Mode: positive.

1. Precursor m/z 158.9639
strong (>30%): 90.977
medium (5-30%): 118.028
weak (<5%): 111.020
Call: Likely inorganic or metal-containing ion. Eluted at 13.1 min.

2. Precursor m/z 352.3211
strong (>30%): 335.294 [C22H39O2+] 95.085 [C7H11+] 81.070 [C6H9+] 109.101 [C8H13+]
medium (5-30%): 352.321 [C22H42NO2+ precursor] 123.117 [C9H15+] 83.086 [C6H11+] 311.255 317.284 [C22H37O+] 97.101 [C7H13+] 137.132 [C10H17+] 135.117 [C10H15+] 121.101 [C9H13+] 93.070 [C7H9+]
Call: Tentatively the lipid FA 22:3 (C22H38O2, [M+NH4]+). Eluted at 11.0 min.

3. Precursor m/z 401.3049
strong (>30%): 401.306 [C26H41O3+ precursor] 345.243 [C22H33O3+] 139.075 [C8H11O2+] 233.117 [C14H17O3+] 289.179 [C18H25O3+]
medium (5-30%): 111.080 [C7H11O+] 195.138 [C12H19O2+] 109.101 [C8H13+] 177.054 [C10H9O3+] 124.087 95.086 [C7H11+] 187.112 [C13H15O+]
weak (<5%): 151.148 [C11H19+] 289.206
Call: Ion C26H41O3+, likely [M+H]+ of C26H40O3; structure open. Eluted at 11.2 min.

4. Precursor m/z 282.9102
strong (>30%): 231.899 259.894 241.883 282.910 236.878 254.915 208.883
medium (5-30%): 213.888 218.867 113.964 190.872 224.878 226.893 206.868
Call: Likely inorganic or metal-containing ion. Eluted at 13.2 min.

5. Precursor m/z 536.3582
strong (>30%): 237.112 [C13H17O4+] 153.091 [C9H13O2+] 209.153 [C13H21O2+] 209.117 [C12H17O3+] 501.321 [C30H45O6+] 311.185 [C17H27O5+] 293.174 [C17H25O4+]
medium (5-30%): 255.122 [C13H19O5+]
weak (<5%): 121.101 [C9H13+] 181.050 [C9H9O4+] 197.153 [C12H21O2+] 153.055 191.106 265.180
Call: Ion C30H50NO7+, likely [M+NH4]+ of C30H46O7; structure open. Eluted at 11.0 min.

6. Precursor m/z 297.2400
strong (>30%): 297.240 [C16H34NaO3+ precursor]
medium (5-30%): 256.263 109.101 [C8H13+] 95.086 [C7H11+] 97.101 [C7H13+] 83.086 [C6H11+] 279.231
weak (<5%): 81.070 [C6H9+] 85.101 [C6H13+] 123.117 [C9H15+] 121.101 [C9H13+] 135.117 [C10H15+] 107.085 [C8H11+] 279.265
Call: The ion is C16H34NaO3+. Class: Organooxygen compounds. Another ion of the same compound would help confirm this. Eluted at 10.9 min.

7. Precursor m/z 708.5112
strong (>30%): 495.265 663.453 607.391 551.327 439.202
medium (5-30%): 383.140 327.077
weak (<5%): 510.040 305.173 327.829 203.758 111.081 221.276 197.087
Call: Losses from the precursor: C2H7N to 663.453. Ranked ion formulas (unconfirmed): C44H71NO4P+ (81% of fragment height). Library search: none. Eluted at 11.4 min.

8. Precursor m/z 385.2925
strong (>30%): 385.292 [C20H42NaO5+ precursor]
medium (5-30%): 95.085 [C7H11+] 141.091 [C8H13O2+] 123.080 197.154 [C12H21O2+] 97.101 [C7H13+] 81.070 [C6H9+] 83.086 [C6H11+] 99.080 [C6H11O+]
weak (<5%): 109.101 [C8H13+] 155.143 [C10H19O+] 137.132 [C10H17+] 125.096 [C8H13O+] 271.168
Call: [M+Na]+ of C20H42O5; a weak lead is 3,6,9,12-Tetraoxatetracosan-1-ol, CCCCCCCCCCCCOCCOCCOCCOCCO or something close to it. Another ion of the same compound would help confirm this. Eluted at 11.0 min.

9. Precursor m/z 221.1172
strong (>30%): 161.096 [C11H13O+] 221.117 [C13H17O3+ precursor] 165.055 [C9H9O3+] 179.106 [C11H15O2+]
medium (5-30%): 175.111 [C12H15O+] 203.107 [C13H15O2+] 137.060 [C8H9O2+] 128.951 97.991 146.961 155.975 169.977 170.980 113.964
Call: Ion C13H17O3+, likely [M+H]+ of C13H16O3; structure open. Eluted at 13.4 min.
Chance of each structure for C13H16O3 [M+H]+: CC(=O)C=CC12OC1(C)C=CC(=O)C2(C)C, p=29%; 7-tert-butyl-1-oxaspiro[4.5]deca-6,9-diene-2,8-dione, CC(C)(C)C1=CC2(C=CC1=O)CCC(=O)O2, p=5%; something else, p=66%

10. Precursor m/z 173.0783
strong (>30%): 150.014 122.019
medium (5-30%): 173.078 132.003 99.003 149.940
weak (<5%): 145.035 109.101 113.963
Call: Ion formula probably C6H14NaO4+. This spectrum alone may not be enough to confirm it. Much of the strong signal is not assigned to this ion. Eluted at 13.5 min.

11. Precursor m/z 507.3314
strong (>30%): 237.112 [C13H17O4+] 209.117 [C12H17O3+] 293.174 [C17H25O4+]
medium (5-30%): 197.154 [C12H21O2+] 141.091 [C8H13O2+] 311.185 [C17H27O5+] 507.329 [C29H47O7+ precursor] 181.049 [C9H9O4+] 255.123 [C13H19O5+] 191.106 [C12H15O2+]
weak (<5%): 219.101 [C13H15O3+] 123.081 153.055 [C8H9O3+] 265.179
Call: Ion C29H47O7+, likely [M+H]+ of C29H46O7; structure open. Eluted at 11.0 min.

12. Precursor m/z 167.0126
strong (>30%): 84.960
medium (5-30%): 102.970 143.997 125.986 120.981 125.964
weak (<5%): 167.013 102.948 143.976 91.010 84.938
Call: Likely inorganic or metal-containing ion. Eluted at 13.3 min.

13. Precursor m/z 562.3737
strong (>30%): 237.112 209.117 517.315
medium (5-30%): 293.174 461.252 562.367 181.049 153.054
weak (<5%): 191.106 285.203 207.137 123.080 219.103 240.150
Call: Losses from the precursor: C2H7N to 517.315. Small ions: 153.054 C8H9O3+. No formula scored well. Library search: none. Eluted at 11.1 min.

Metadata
MS platform: Q Exactive
Run type: blank
Title: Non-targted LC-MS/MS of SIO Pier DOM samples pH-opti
